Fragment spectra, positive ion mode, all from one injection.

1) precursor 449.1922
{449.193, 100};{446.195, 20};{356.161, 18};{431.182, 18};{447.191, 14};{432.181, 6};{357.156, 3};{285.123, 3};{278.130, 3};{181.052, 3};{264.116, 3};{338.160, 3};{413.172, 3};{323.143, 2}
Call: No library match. No formula scored well. Mass differences fit H2O to 431.182, 2 H2O to 413.172. Eluted at 145 s.

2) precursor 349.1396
{331.130, 100} (C17H19N2O5+ loss of H2O);{254.082, 85} (C15H12NO3+ loss of C2H9NO3);{211.089, 41};{208.076, 36} (C14H10NO+ loss of C3H11NO5);{180.079, 33} (C10H12O3+•);{311.103, 32};{329.114, 31};{169.078, 30};{144.081, 30} (C10H10N+);{301.118, 27} (C16H17N2O4+ loss of CH4O2);{171.093, 26} (C11H11N2+ loss of C6H10O6);{244.085, 26} (C13H12N2O3+•);{283.109, 25} (C16H15N2O3+ loss of CH6O3);{230.118, 24} (C14H16NO2+ loss of C3H5NO4)
Call: C17H21N2O6+; most likely C17H20N2O6 as [M+H]+. No structure assigned. (p = 0.72). Eluted at 149 s.

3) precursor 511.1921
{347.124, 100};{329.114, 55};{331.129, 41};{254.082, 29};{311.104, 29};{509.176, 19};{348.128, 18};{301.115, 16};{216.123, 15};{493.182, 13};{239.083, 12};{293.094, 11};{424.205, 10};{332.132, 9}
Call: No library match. No formula scored well. Mass differences fit H2O to 493.182, C6H12O6 to 331.129. Eluted at 149 s.

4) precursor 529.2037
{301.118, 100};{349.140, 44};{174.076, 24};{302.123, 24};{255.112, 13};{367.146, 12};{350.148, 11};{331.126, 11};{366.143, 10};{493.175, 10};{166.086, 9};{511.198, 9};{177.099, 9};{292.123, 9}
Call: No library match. No formula scored well. Mass differences fit C6H12O6 to 349.140. Eluted at 157 s.

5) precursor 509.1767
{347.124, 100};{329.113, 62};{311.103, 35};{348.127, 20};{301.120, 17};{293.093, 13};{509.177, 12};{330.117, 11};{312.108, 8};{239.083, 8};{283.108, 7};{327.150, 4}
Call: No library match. No formula scored well. Mass differences fit C6H10O5 to 347.124, C6H12O6 to 329.113. Eluted at 158 s.

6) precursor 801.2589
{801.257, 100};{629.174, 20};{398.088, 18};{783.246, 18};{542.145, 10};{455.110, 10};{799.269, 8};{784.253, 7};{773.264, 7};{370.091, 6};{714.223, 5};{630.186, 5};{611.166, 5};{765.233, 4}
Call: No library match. No formula scored well. Mass differences fit CO to 773.264. Eluted at 160 s.

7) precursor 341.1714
{198.114, 100} (C10H16NO3+ loss of C6H9NO3);{227.140, 86} (C11H19N2O3+ loss of C5H6O3);{197.129, 51} (C10H17N2O2+ loss of C6H8O4);{149.107, 41} (C9H13N2+ loss of C7H12O6);{180.101, 36};{135.094, 33};{295.161, 32};{209.130, 25} (C11H17N2O2+ loss of C5H8O4);{305.150, 23} (C16H21N2O4+ loss of 2 H2O);{211.088, 20} (C13H11N2O+ loss of C3H14O5);{179.121, 19};{136.098, 18};{181.135, 17} (C10H17N2O+ loss of C6H8O5);{323.199, 15}
Call: Tentatively Miridesap, O=C(O)C1CCCN1C(=O)CCCCC(=O)N1CCCC1C(=O)O or a related isomer (C16H24N2O6, [M+H]+). Class: Carboxylic acids and derivatives. (p = 0.60). Eluted at 168 s.
Structure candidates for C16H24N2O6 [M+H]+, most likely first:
0.47 Miridesap, O=C(O)C1CCCN1C(=O)CCCCC(=O)N1CCCC1C(=O)O
0.53 none of these

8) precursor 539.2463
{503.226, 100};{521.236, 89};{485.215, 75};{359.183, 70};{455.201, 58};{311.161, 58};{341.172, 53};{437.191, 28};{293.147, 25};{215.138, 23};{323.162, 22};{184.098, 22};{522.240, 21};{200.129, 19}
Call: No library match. No formula scored well. Mass differences fit H2O to 521.236, 2 H2O to 503.226, 3 H2O to 485.215, C6H12O6 to 359.183. Eluted at 170 s.

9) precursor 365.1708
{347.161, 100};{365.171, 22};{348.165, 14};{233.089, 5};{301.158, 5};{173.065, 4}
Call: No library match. Ranked ion formulas (unconfirmed): C18H25N2O6+ (41% of fragment height). The first would be C18H24N2O6 as [M+H]+. Mass differences fit H2O to 347.161. Eluted at 170 s.

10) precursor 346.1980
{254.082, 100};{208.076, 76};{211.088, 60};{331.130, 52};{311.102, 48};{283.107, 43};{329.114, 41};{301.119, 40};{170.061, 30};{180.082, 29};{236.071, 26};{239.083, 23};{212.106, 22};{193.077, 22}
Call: Likely calcium adduct ion: CaC15H34N2O2S+. (p = 0.65). Eluted at 177 s.

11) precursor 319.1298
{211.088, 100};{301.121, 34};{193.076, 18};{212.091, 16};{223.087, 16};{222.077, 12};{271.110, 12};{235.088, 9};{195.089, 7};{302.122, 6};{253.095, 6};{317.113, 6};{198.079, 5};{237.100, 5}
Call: The ion is C16H19N2O5+. Another ion of the same compound would help confirm this. Eluted at 179 s.

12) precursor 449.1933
{269.129, 100} (C16H17N2O2+ loss of C6H12O6);{287.139, 36};{449.191, 25} (C22H29N2O8+ (precursor));{270.131, 22};{447.174, 12};{288.143, 9};{431.178, 9};{251.117, 8};{432.191, 5}
Call: C22H29N2O8+; most likely C22H28N2O8 as [M+H]+. No structure assigned. (p = 0.79). Eluted at 181 s.

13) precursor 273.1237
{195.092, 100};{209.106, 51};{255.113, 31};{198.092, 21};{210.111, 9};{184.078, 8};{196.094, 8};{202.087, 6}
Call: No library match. No formula scored well. Mass differences fit H2O to 255.113, CH2O2 + H2O to 209.106, C2H5NO2 to 198.092. Eluted at 186 s.

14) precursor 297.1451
{251.139, 100} (C13H19N2O3+ loss of CH2O2);{297.145, 77} (C14H21N2O5+ (precursor));{126.055, 46} (C6H8NO2+ loss of C8H13NO3);{283.107, 12};{166.051, 11} (C8H8NO3+ loss of C6H13NO2);{211.087, 9} (C13H11N2O+ loss of CH10O4);{252.141, 7};{185.071, 7} (C11H9N2O+ loss of C3H12O4);{183.077, 6} (C8H11N2O3+ loss of C6H10O2);{184.061, 6} (C8H10NO4+ loss of C6H11NO);{139.066, 5}
Call: Best ion formula, uncertain: C14H21N2O5+. Class: Carboxylic acids and derivatives. (p = 0.81). Eluted at 189 s.

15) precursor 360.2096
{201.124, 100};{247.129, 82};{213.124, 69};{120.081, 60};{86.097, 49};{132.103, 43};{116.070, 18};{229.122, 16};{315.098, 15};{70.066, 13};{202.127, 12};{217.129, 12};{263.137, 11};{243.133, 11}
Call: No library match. No formula scored well. Fragments with one fitting formula: 120.081 C8H10N+, 86.097 C5H12N+. Possible markers: 120.081 (phenylalanine immonium), 86.097 (leucine or isoleucine immonium). Eluted at 189 s.

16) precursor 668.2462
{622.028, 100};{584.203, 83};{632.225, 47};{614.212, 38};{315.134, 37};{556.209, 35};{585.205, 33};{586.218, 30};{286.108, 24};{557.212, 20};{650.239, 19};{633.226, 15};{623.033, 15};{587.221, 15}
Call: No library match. No formula scored well. Mass differences fit 2 H2O to 632.225. Eluted at 190 s.

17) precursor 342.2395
{144.103, 100} (C7H14NO2+ loss of C10H18N2O2);{241.157, 66};{86.097, 47} (C5H12N+);{199.179, 34};{116.072, 27} (C5H10NO2+);{168.066, 20} (C8H10NO3+ loss of C9H22N2O);{70.066, 14};{120.082, 13} (C8H10N+);{242.160, 12};{206.117, 12};{194.116, 11};{264.125, 10};{169.135, 10};{197.130, 9}
Call: C17H32N3O4+; most likely C17H31N3O4 as [M+H]+. No structure assigned. (p = 0.79). Eluted at 190 s.
Structure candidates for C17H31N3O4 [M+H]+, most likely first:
0.14 Leu-Ile-Pro, CCC(C)C(NC(=O)C(N)CC(C)C)C(=O)N1CCCC1C(=O)O
0.13 Ile-Leu-Pro, CCC(C)C(N)C(=O)NC(CC(C)C)C(=O)N1CCCC1C(=O)O
0.13 Leu-Leu-Pro, CC(C)CC(N)C(=O)NC(CC(C)C)C(=O)N1CCCC1C(=O)O
0.13 Ile-Ile-Pro, CCC(C)C(N)C(=O)NC(C(=O)N1CCCC1C(=O)O)C(C)CC
0.47 none of these

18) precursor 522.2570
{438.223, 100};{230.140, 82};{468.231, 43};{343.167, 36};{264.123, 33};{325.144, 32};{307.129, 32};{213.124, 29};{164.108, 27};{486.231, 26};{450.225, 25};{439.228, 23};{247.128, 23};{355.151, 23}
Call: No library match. No formula scored well. Fragments with one fitting formula: 164.108 C10H14NO+. Eluted at 193 s.

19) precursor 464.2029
{303.136, 100} (C16H19N2O4+ loss of C6H11NO4);{285.124, 70} (C16H17N2O3+ loss of C6H13NO5);{240.101, 67};{276.122, 45};{283.108, 40} (C16H15N2O3+ loss of C6H15NO5);{258.113, 38} (C15H16NO3+);{144.081, 38} (C10H10N+);{171.077, 31} (C7H11N2O3+);{462.223, 28};{304.140, 26};{444.214, 25};{315.118, 22};{114.055, 22} (C5H8NO2+);{125.071, 20} (C6H9N2O+)
Call: C22H30N3O8+; most likely C22H29N3O8 as [M+H]+. No structure assigned. (p = 0.88). Eluted at 193 s.
Structure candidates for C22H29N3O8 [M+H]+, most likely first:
0.08 O=C(CNC(Cc1c[nH]c2ccccc12)C(=O)N1CCCC1C(=O)O)C(O)C(O)C(O)CO (in silico)
0.03 NC(Cc1cn(C2OC(CO)C(O)C(O)C2O)c2ccccc12)C(=O)N1CCCC1C(=O)O (in silico)
0.89 none of these

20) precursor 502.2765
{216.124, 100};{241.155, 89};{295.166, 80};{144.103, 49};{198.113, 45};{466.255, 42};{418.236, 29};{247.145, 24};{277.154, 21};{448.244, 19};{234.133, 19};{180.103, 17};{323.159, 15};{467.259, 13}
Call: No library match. No formula scored well. Mass differences fit 2 H2O to 466.255. Fragments with one fitting formula: 144.103 C7H14NO2+. Eluted at 195 s.

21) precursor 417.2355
{247.129, 100} (C10H19N2O5+ loss of C8H14N2O2);{201.123, 81} (C9H17N2O3+);{86.097, 60} (C5H12N+);{132.103, 40} (C6H14NO2+);{173.056, 37} (C6H9N2O4+);{304.148, 32};{202.127, 13};{258.145, 12} (C11H20N3O4+ loss of C7H13NO3);{286.139, 12};{127.047, 10};{171.113, 9} (C8H15N2O2+);{248.131, 9};{254.118, 9} (C16H16NO2+ loss of C2H17N3O5);{284.126, 8}
Call: C18H33N4O7+; most likely C18H32N4O7 as [M+H]+. No structure assigned. (p = 0.79). Eluted at 196 s.

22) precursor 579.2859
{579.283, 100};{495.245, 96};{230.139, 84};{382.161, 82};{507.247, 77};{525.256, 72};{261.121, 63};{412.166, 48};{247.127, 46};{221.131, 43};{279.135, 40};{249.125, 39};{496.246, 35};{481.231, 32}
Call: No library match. No formula scored well. Mass differences fit 3 H2O to 525.256. Eluted at 200 s.

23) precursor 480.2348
{230.140, 100} (C11H20NO4+);{396.193, 63} (C22H26N3O4+ loss of CH8O4);{301.154, 47};{164.108, 31} (C10H14NO+);{188.072, 27} (C11H10NO2+);{444.216, 27} (C23H30N3O6+ loss of 2 H2O);{212.128, 25} (C11H18NO3+);{159.093, 22} (C10H11N2+);{130.065, 22} (C9H8N+);{318.185, 21} (C19H26O4+•);{343.166, 20} (C19H23N2O4+ loss of C4H11NO4);{144.080, 17};{194.119, 15} (C11H16NO2+);{205.099, 15}
Call: C23H34N3O8+; most likely C23H33N3O8 as [M+H]+. No structure assigned. Class: Carboxylic acids and derivatives. (p = 0.89). Eluted at 203 s.
Structure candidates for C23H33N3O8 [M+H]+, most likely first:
0.15 CC(C)CC(NCC(=O)C(O)C(O)C(O)CO)C(=O)NC(Cc1c[nH]c2ccccc12)C(=O)O (in silico)
0.04 CCC(C)C(NCC(=O)C(O)C(O)C(O)CO)C(=O)NC(Cc1c[nH]c2ccccc12)C(=O)O (in silico)
0.81 none of these

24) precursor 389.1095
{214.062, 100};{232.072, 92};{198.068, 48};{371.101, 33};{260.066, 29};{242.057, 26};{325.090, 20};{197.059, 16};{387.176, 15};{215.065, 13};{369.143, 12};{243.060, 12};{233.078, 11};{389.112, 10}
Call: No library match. No formula scored well. Mass differences fit C5H7NO3 to 260.066. Eluted at 207 s.

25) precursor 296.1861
{152.144, 100} (C10H18N+ loss of C6H8O4);{251.139, 20};{96.081, 14} (C6H10N+);{279.117, 11};{152.059, 8};{212.104, 8};{109.091, 8};{126.056, 7} (C6H8NO2+ loss of C10H18O2);{122.066, 7};{144.102, 6} (C7H14NO2+ loss of C9H12O2);{230.135, 5};{166.097, 5}
Call: Best ion formula, uncertain: C16H26NO4+. (p = 0.84). Eluted at 209 s.

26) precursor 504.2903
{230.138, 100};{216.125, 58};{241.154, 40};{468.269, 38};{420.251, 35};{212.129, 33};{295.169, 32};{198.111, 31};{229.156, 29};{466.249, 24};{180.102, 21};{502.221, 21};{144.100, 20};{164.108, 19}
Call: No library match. No formula scored well. Mass differences fit 2 H2O to 468.269. Eluted at 211 s.

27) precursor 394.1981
{120.081, 100} (C8H10N+);{201.124, 38} (C9H17N2O3+ loss of C10H11NO3);{247.129, 33} (C10H19N2O5+ loss of C9H9NO);{132.103, 14} (C6H14NO2+);{121.084, 9};{86.097, 9} (C5H12N+);{263.105, 6};{103.055, 5} (C8H7+);{155.120, 4};{202.126, 4}
Call: Tentatively Phe-Leu-Asp, CC(C)CC(NC(=O)C(N)Cc1ccccc1)C(=O)NC(CC(=O)O)C(=O)O or a related isomer (C19H27N3O6, [M+H]+). Class: Carboxylic acids and derivatives. (p = 0.52). Eluted at 212 s.

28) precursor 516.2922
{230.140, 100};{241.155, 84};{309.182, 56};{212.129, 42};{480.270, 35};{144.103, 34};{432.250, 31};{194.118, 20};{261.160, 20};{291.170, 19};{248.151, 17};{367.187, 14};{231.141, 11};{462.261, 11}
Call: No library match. No formula scored well. Mass differences fit 2 H2O to 480.270, 3 H2O to 462.261. Fragments with one fitting formula: 144.103 C7H14NO2+. Eluted at 216 s.

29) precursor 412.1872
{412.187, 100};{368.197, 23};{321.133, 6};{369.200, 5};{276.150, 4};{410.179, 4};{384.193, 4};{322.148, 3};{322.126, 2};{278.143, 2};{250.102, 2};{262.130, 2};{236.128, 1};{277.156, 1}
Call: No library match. No formula scored well. Mass differences fit CO to 384.193, CO2 to 368.197. Eluted at 217 s.

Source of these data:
Source given for the study: food fermentation metagenome
Mass spectrometer: maXis
Preparation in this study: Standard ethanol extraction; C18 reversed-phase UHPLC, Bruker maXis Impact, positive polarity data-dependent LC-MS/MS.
Run details: method: maXis Impact, C18 RP-UHPLC, positive mode LC-MS/MS; material: Miso_fermented_soybean_paste; food description: Organic Traditional Red Miso - Miso Master Organic - miso paste (very brown); dose: 10 uL injection; extract: ethanol
Data set: GFOP - Food - Plate4 fermented
Accession: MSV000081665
